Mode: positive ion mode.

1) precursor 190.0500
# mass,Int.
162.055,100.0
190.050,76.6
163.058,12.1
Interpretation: Ion C10H8NO3+, likely [M+H]+ of C10H7NO3; structure open. This scan alone may not settle the call. Elutes at 2.7 min.
Annotated peaks: m/z 190.050 C10H8NO3+ precursor | m/z 162.055 C9H8NO2+ (loss of CO)
Candidates for C10H7NO3 [M+H]+, with the chance of each: 0.45 Kynurenic acid, O=C(O)c1cc(=O)c2ccccc2[nH]1 | 0.06 8-hydroxy-2-quinolinecarboxylic acid, O=C(O)c1ccc2cccc(O)c2n1 | 0.49 something else

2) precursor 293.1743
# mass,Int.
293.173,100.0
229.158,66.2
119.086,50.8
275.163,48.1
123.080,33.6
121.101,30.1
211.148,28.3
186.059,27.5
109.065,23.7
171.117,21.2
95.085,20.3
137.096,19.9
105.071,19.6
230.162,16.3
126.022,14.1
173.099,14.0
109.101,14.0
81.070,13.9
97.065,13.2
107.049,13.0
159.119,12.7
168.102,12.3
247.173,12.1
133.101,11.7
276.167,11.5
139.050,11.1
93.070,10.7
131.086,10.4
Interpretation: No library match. No confident formula. Losses from the precursor: H2O to 275.163, CH2O2 + H2O to 229.158. Low-mass fragments fit 171.117 C13H15+, 133.101 C10H13+, 131.086 C10H11+, 121.101 C9H13+, 119.086 C9H11+, 109.101 C8H13+, 105.071 C8H9+, 95.085 C7H11+, 93.070 C7H9+, 81.070 C6H9+. Elutes at 2.7 min.

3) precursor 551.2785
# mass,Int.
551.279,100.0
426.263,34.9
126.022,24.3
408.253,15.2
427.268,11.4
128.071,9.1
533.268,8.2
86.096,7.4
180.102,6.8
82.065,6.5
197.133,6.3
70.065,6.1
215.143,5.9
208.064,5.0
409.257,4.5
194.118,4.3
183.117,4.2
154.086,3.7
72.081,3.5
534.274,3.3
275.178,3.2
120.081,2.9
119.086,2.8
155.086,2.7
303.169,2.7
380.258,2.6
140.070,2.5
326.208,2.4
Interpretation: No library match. Formula candidates: C28H43N2O7S+ (score 0.24, explains 100%). Losses from the precursor: H2O to 533.268. Low-mass fragments fit 155.086 C12H11+, 120.081 C8H10N+, 119.086 C9H11+, 86.096 C5H12N+, 82.065 C5H8N+, 72.081 C4H10N+, 70.065 C4H8N+. Commonly read as 86.096 (leucine or isoleucine immonium), 70.065 (proline immonium), though other structures fit. Elutes at 2.7 min.

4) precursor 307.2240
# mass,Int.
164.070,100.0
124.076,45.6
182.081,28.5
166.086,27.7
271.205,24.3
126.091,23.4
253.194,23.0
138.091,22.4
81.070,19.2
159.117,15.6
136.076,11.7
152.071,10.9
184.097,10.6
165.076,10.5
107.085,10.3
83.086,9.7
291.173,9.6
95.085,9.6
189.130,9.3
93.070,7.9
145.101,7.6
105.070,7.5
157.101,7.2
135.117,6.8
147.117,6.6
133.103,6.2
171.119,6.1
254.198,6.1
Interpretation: Ion formula probably C19H31O3+. This scan alone may not settle the call. Some main peaks are unassigned, so the spectrum may be mixed. Elutes at 2.7 min.

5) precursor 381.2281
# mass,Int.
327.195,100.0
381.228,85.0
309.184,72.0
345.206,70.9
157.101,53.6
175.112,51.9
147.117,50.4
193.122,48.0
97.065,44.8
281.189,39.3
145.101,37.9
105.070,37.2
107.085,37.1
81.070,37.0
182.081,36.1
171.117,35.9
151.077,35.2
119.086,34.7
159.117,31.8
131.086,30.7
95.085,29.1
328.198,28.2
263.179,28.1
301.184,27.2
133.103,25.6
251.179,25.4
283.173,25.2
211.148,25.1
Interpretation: Ion formula probably C21H33O6+. Elutes at 2.8 min.
Annotated peaks: m/z 381.228 C21H33O6+ precursor | m/z 345.206 C21H29O4+ (loss of 2 H2O) | m/z 327.195 C21H27O3+ (loss of 3 H2O) | m/z 309.184 C21H25O2+ (loss of H8O4) | m/z 281.189 C20H25O+ | m/z 263.179 C20H23+ | m/z 251.179 C19H23+ | m/z 193.122 C12H17O2+ | m/z 175.112 C12H15O+ | m/z 171.117 C13H15+ | m/z 159.117 C12H15+ | m/z 157.101 C12H13+ | m/z 147.117 C11H15+ | m/z 145.101 C11H13+ | m/z 131.086 C10H11+ | m/z 119.086 C9H11+ | m/z 107.085 C8H11+ | m/z 105.070 C8H9+ | m/z 97.065 C6H9O+ | m/z 95.085 C7H11+ | m/z 81.070 C6H9+

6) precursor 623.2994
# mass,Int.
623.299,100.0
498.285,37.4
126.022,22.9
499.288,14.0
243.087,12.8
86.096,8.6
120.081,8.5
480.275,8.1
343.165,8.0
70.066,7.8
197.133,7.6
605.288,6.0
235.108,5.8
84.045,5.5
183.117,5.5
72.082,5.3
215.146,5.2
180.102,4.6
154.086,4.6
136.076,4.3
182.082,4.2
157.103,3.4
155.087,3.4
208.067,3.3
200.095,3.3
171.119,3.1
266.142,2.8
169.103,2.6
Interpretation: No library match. Formula candidates: C31H47N2O9S+ (score 0.20, explains 100%). Losses from the precursor: H2O to 605.288. Low-mass fragments fit 120.081 C8H10N+, 86.096 C5H12N+, 84.045 C4H6NO+, 72.082 C4H10N+, 70.066 C4H8N+. Commonly read as 120.081 (phenylalanine immonium), 86.096 (leucine or isoleucine immonium), 70.066 (proline immonium), though other structures fit. Elutes at 2.8 min.

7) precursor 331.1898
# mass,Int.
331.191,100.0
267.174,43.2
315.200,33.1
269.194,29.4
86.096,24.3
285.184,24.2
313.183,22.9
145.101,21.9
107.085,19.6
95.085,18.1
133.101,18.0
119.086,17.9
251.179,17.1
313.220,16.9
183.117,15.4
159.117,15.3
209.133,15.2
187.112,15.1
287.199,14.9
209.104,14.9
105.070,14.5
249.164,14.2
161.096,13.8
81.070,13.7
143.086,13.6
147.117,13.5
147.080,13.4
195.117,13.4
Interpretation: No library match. No confident formula. Losses from the precursor: CO2 to 287.199, CH2O2 to 285.184, CH2O2 + H2O to 267.174. Low-mass fragments fit 159.117 C12H15+, 147.117 C11H15+, 145.101 C11H13+, 143.086 C11H11+, 133.101 C10H13+, 119.086 C9H11+, 107.085 C8H11+, 105.070 C8H9+, 95.085 C7H11+, 86.096 C5H12N+, 81.070 C6H9+. Commonly read as 86.096 (leucine or isoleucine immonium), though other structures fit. Elutes at 2.8 min.

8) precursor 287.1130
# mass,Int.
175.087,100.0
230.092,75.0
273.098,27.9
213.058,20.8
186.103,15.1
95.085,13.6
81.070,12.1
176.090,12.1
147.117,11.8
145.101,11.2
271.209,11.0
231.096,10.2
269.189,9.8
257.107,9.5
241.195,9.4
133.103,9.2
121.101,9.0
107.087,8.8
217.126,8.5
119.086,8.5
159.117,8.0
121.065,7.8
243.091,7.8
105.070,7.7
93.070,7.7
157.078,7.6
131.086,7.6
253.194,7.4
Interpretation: Ion formula probably C14H15N4O3+. Elutes at 2.8 min.
Annotated peaks: m/z 273.098 C13H13N4O3+ (loss of CH2) | m/z 230.092 C12H12N3O2+ (loss of C2H3NO) | m/z 186.103 C11H12N3+ | m/z 175.087 C10H11N2O+ | m/z 159.117 C12H15+ | m/z 147.117 C11H15+ | m/z 145.101 C11H13+ | m/z 131.086 C10H11+ | m/z 121.065 C8H9O+ | m/z 119.086 C9H11+ | m/z 105.070 C8H9+ | m/z 95.085 C7H11+ | m/z 93.070 C7H9+ | m/z 81.070 C6H9+

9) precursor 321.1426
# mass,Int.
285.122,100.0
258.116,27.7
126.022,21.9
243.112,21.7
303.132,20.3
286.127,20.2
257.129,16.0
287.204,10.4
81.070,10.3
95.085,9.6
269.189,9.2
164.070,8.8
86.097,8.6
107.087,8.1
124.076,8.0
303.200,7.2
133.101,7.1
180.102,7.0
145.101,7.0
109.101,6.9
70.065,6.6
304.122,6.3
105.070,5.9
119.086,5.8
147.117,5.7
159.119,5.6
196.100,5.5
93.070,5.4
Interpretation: Ion formula probably C16H21N2O5+. This scan alone may not settle the call. Elutes at 2.8 min.
Annotated peaks: m/z 303.132 C16H19N2O4+ (loss of H2O) | m/z 285.122 C16H17N2O3+ (loss of 2 H2O) | m/z 257.129 C15H17N2O2+ (loss of CH2O2 + H2O) | m/z 243.112 C14H15N2O2+ (loss of C2H6O3) | m/z 180.102 C10H14NO2+ | m/z 164.070 C9H10NO2+ | m/z 147.117 C11H15+ | m/z 145.101 C11H13+ | m/z 133.101 C10H13+ | m/z 124.076 C7H10NO+ | m/z 119.086 C9H11+ | m/z 109.101 C8H13+ | m/z 105.070 C8H9+ | m/z 95.085 C7H11+ | m/z 93.070 C7H9+ | m/z 86.097 C5H12N+ | m/z 81.070 C6H9+ | m/z 70.065 C4H8N+

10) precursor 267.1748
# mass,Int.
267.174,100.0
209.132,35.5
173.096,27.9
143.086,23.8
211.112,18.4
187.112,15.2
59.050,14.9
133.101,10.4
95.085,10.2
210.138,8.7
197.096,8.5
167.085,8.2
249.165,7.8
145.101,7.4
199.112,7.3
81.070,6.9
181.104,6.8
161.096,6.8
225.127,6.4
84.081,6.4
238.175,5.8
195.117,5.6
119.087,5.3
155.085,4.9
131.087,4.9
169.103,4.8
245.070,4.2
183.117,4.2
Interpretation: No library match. No confident formula. Losses from the precursor: H2O to 249.165, C3H6 to 225.127, C4H8 to 211.112, C5H8 to 199.112. Low-mass fragments fit 155.085 C12H11+, 145.101 C11H13+, 143.086 C11H11+, 133.101 C10H13+, 95.085 C7H11+, 81.070 C6H9+, 59.050 C3H7O+. Elutes at 2.8 min.

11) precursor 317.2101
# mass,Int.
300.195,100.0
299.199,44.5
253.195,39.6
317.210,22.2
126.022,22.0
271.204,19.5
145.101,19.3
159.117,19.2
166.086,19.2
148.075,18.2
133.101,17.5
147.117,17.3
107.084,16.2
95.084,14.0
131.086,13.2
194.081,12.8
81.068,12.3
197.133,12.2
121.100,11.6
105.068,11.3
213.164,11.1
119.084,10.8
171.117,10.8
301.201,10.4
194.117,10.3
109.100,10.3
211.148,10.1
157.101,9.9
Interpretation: Composition C20H29O3+; not identified further. Elutes at 2.8 min.

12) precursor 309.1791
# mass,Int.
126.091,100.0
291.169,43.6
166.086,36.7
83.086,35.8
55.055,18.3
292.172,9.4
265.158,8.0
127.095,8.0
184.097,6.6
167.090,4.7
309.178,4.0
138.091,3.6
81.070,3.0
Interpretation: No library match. Formula candidates: C16H25N2O4+ (score 0.80, explains 75%). The first would be C16H24N2O4 as [M+H]+. If C16H25N2O4+: assigned ions: 291.169 C16H23N2O3+, 184.097 C9H14NO3+, 166.086 C9H12NO2+, 126.091 C7H12NO+, 83.086 C6H11+, 55.055 C4H7+. Losses from the precursor: H2O to 291.169. Elutes at 2.8 min.

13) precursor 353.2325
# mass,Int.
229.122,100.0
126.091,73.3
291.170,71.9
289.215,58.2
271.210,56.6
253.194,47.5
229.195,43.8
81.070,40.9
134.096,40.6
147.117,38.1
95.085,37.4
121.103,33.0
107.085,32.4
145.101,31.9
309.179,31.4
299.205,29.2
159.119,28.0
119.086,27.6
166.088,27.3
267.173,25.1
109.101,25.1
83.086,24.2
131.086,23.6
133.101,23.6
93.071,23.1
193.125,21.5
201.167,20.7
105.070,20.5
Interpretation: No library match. No confident formula. Losses from the precursor: CH2O2 + H2O to 289.215. Low-mass fragments fit 147.117 C11H15+, 145.101 C11H13+, 134.096 C9H12N+, 133.101 C10H13+, 131.086 C10H11+, 119.086 C9H11+, 109.101 C8H13+, 107.085 C8H11+, 105.070 C8H9+, 95.085 C7H11+, 93.071 C7H9+, 83.086 C6H11+, 81.070 C6H9+. Elutes at 2.8 min.

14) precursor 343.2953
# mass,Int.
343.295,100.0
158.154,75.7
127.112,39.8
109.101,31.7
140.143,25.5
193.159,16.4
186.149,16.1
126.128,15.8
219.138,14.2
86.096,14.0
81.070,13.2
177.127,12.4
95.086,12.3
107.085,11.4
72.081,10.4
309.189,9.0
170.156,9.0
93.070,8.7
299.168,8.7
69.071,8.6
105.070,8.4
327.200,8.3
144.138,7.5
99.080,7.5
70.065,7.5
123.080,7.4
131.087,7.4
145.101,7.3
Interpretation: Ion formula probably C19H39N2O3+. Elutes at 2.8 min.
Annotated peaks: m/z 343.295 C19H39N2O3+ precursor | m/z 186.149 C10H20NO2+ | m/z 177.127 C12H17O+ | m/z 158.154 C9H20NO+ | m/z 145.101 C11H13+ | m/z 144.138 C8H18NO+ | m/z 140.143 C9H18N+ | m/z 127.112 C8H15O+ | m/z 126.128 C8H16N+ | m/z 123.080 C8H11O+ | m/z 109.101 C8H13+ | m/z 107.085 C8H11+ | m/z 105.070 C8H9+ | m/z 99.080 C6H11O+ | m/z 95.086 C7H11+ | m/z 93.070 C7H9+ | m/z 86.096 C5H12N+ | m/z 81.070 C6H9+ | m/z 72.081 C4H10N+ | m/z 70.065 C4H8N+ | m/z 69.071 C5H9+

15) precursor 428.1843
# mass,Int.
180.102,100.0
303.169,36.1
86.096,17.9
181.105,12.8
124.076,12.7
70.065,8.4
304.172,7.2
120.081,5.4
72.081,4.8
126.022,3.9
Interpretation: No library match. Formula candidates: C19H30N3O6S+ (score 0.10, explains 94%). Low-mass fragments fit 120.081 C8H10N+, 86.096 C5H12N+, 70.065 C4H8N+. Commonly read as 86.096 (leucine or isoleucine immonium), though other structures fit. Elutes at 2.8 min.

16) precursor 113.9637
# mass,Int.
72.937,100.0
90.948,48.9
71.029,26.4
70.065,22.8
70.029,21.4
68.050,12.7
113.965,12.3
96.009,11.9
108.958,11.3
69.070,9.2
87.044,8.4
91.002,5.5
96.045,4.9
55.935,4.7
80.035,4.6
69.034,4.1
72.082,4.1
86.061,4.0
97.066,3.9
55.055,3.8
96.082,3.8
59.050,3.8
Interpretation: Reads as iron adduct ion (FeC2H4NO+). Elutes at 2.8 min.

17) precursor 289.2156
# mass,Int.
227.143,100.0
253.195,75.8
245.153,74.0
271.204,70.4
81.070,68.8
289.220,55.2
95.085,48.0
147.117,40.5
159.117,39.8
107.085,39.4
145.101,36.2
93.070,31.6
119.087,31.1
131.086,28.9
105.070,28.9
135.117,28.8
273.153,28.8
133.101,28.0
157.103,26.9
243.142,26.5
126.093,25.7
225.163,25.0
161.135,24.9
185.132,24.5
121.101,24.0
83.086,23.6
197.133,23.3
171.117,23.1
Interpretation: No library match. No confident formula. Losses from the precursor: H2O to 271.204, 2 H2O to 253.195. Low-mass fragments fit 171.117 C13H15+, 159.117 C12H15+, 147.117 C11H15+, 145.101 C11H13+, 135.117 C10H15+, 133.101 C10H13+, 131.086 C10H11+, 121.101 C9H13+, 107.085 C8H11+, 105.070 C8H9+, 95.085 C7H11+, 93.070 C7H9+, 83.086 C6H11+, 81.070 C6H9+. Elutes at 2.8 min.

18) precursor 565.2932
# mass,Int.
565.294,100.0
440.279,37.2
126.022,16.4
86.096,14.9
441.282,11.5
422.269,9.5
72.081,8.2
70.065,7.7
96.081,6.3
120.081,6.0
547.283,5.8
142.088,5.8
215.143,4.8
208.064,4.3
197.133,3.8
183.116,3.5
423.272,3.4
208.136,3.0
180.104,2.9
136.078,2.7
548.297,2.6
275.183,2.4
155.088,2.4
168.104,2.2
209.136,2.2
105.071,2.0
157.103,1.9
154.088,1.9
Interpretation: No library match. Formula candidates: C29H45N2O7S+ (score 0.52, explains 89%). The first would be C29H44N2O7S as [M+H]+. If C29H45N2O7S+: peaks explained: 547.283 C29H43N2O6S+, 440.279 C27H38NO4+, 422.269 C27H36NO3+, 215.143 C15H19O+, 209.136 C13H21S+, 208.136 C9H22NO2S+, 208.064 C7H14NO4S+, 197.133 C15H17+, 183.116 C14H15+, 180.104 C7H18NO2S+, 157.103 C9H17S+, 155.088 C9H15S+, 126.022 C2H8NO3S+, 120.081 C8H10N+, 96.081 C6H10N+, 86.096 C5H12N+, 72.081 C4H10N+, 70.065 C4H8N+. Losses from the precursor: H2O to 547.283. Elutes at 2.8 min.

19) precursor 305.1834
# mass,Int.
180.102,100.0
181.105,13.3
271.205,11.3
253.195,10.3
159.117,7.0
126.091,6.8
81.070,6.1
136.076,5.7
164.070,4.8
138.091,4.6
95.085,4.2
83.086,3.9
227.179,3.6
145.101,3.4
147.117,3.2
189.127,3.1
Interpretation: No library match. No confident formula. Low-mass fragments fit 81.070 C6H9+. Elutes at 2.8 min.

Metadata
Species: Mus musculus
Instrument: Q-Exactive
Preparation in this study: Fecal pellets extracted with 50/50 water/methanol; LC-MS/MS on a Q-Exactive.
Dose: 6 weeks
Cage: 7
Medium: high-fat diet
Setting: On counter
Extract: 50/50 water/methanol
Latitude and longitude as deposited: 32.84 N, 117.26 W
Material: feces
Time: collection 6
Treatment: room air control
Genotype: LDLR knockout
Study: Mouse Fecal Metabolites
